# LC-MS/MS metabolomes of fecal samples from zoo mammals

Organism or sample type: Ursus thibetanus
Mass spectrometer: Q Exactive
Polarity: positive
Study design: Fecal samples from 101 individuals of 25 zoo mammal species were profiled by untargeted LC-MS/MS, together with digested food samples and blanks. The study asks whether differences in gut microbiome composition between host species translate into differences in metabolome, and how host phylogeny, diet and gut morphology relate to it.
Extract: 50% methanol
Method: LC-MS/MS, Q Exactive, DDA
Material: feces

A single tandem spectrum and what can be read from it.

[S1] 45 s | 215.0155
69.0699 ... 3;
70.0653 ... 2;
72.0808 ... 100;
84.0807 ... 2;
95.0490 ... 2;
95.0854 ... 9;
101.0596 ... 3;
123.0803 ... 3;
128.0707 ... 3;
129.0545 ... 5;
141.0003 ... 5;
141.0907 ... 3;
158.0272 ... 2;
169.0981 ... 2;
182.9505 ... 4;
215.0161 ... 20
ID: Composition C6H8NaO7+; not identified further. Another ion of the same compound would help confirm this. Some main peaks are unassigned, so the spectrum may be mixed.
